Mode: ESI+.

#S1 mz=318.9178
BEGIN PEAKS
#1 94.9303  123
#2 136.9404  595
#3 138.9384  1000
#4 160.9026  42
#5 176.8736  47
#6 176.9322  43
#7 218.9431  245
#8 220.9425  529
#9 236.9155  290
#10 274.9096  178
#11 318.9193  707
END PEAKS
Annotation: Likely inorganic or metal-containing ion. Estimated probability 0.80. It comes off at 26 s.

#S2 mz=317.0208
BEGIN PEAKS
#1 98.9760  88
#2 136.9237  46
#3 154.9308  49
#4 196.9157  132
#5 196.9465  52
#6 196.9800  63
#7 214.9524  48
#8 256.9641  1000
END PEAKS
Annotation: Likely inorganic or metal-containing ion. Estimated probability 0.80. It comes off at 7 s.

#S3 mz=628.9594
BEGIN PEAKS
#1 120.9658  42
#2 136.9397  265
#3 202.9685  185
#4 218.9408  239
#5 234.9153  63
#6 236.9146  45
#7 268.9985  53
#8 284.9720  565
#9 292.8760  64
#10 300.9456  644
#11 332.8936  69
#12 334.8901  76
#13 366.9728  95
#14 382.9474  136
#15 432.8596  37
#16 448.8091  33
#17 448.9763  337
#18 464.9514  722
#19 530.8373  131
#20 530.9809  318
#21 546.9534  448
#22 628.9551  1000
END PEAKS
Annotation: Likely inorganic or metal-containing ion. Estimated probability 0.80. It comes off at 25 s.

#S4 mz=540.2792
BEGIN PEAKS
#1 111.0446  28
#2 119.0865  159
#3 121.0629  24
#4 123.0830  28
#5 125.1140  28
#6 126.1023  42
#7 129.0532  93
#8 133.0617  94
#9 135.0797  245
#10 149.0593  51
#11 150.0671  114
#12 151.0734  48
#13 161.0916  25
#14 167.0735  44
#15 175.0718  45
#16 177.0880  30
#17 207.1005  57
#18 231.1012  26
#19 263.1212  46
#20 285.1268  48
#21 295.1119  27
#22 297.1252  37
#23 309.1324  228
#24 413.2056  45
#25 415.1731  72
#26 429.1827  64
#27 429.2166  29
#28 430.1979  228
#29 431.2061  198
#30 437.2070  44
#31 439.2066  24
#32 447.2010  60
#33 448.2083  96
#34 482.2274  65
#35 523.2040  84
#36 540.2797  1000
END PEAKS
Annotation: Low-mass fragments fit 161.0916 C6H13N2O3+, 126.1023 C6H12N3+, 111.0446 C6H7O2+. It comes off at 37 s.

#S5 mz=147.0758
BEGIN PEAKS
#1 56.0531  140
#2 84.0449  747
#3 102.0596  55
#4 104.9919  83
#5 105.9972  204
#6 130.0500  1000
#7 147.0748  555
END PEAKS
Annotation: Neutral losses: NH3 to 130.0500. Low-mass fragments fit 130.0500 C5H8NO3+, 84.0449 C4H6NO+. Often a marker: 84.0449 (glutamate or glutamine fragment); isomers are possible. It comes off at 21 s.

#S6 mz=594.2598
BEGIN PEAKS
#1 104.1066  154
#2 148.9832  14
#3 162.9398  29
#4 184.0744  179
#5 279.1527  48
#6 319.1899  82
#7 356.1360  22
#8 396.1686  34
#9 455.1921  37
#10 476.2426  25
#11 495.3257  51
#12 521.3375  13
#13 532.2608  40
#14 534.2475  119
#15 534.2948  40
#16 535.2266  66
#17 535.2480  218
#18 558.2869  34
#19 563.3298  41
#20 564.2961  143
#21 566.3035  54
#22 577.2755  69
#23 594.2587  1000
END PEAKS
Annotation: Neutral losses: HCl to 558.2869. Low-mass fragments fit 104.1066 C5H14NO+. Often a marker: 104.1066 (choline); isomers are possible. It comes off at 71 s.

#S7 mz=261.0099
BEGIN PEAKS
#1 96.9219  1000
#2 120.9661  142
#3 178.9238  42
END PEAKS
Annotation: Likely inorganic or metal-containing ion. Estimated probability 0.80. It comes off at 21 s.

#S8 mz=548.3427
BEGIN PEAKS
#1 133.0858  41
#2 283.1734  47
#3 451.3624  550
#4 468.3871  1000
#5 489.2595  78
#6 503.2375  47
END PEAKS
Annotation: Tentative composition C24H54NO10S+. It comes off at 57 s.

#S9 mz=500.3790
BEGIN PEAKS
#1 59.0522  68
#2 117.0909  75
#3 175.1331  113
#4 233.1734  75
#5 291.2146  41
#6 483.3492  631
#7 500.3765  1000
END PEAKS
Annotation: Tentative composition C24H54NO9+. A better scan would help confirm this. It comes off at 31 s.

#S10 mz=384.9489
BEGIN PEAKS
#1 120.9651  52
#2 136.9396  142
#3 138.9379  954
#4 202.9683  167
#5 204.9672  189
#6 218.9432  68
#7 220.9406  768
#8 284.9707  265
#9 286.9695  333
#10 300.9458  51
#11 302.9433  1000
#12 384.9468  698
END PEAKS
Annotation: Likely inorganic or metal-containing ion. Estimated probability 0.80. It comes off at 24 s.

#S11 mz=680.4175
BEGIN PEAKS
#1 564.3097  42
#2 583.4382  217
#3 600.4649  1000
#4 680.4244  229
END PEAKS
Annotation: Neutral losses: SO3 to 600.4649. Ranked ion formulas (unconfirmed): C37H62NO8S+ 0.10. It comes off at 55 s.

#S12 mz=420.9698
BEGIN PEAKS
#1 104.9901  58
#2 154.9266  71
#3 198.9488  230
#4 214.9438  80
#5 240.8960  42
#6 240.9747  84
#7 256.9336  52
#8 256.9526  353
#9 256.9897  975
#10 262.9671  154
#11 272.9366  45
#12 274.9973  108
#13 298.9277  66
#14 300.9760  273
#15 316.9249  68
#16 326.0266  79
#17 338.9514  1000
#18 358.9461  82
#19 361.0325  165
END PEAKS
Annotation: Likely inorganic or metal-containing ion. Estimated probability 0.65. It comes off at 12 s.

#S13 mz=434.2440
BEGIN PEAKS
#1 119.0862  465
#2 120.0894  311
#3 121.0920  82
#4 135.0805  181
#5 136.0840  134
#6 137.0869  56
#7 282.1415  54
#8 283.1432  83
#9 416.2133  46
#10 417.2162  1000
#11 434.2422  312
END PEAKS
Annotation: Tentative composition C26H32N3O3+. A better scan would help confirm this. Estimated probability 0.72. It comes off at 33 s.
Annotated peaks: 119.0862 C9H11+; 135.0805 C9H11O+; 283.1432 C17H19N2O2+; 417.2162 C26H29N2O3+; 434.2422 precursor

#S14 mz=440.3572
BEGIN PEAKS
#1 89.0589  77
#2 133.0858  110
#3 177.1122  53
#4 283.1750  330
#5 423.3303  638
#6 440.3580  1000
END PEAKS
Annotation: [M+NH4]+ of C22H46O7; a weak lead is CCCCCCCCCCOCCOCCOCCOCCOCCOCCO or something close to it. Class: Organooxygen compounds. Estimated probability 0.60. It comes off at 65 s.
Chance of each structure for C22H46O7 [M+NH4]+: 60% CCCCCCCCCCOCCOCCOCCOCCOCCOCCO; 5% CC(C)CCCCCCCOCCOCCOCCOCCOCCOCCO; 3% CCCCCC(CCC)COCCOCCOCCOCCOCCOCCO; 32% something else
Annotated peaks: 89.0589 C4H9O2+; 133.0858 C6H13O3+; 177.1122 C8H17O4+; 283.1750 C12H27O7+; 423.3303 C22H47O7+; 440.3580 precursor

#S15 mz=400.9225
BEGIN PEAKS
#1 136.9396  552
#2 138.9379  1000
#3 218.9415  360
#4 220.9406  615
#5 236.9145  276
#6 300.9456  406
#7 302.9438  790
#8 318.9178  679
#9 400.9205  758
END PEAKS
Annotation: Likely inorganic or metal-containing ion. Estimated probability 0.80. It comes off at 24 s.

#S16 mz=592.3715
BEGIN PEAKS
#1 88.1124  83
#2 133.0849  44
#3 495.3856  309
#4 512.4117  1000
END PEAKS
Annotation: Tentative composition C26H58NO11S+. It comes off at 57 s.

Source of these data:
Source: Rattus norvegicus
Run details: method: RP LC-QTOF; strain: high responder to training (HRT); sex: Female; treatment: untrained control; time: 106 week of age; material: plasma
Dataset: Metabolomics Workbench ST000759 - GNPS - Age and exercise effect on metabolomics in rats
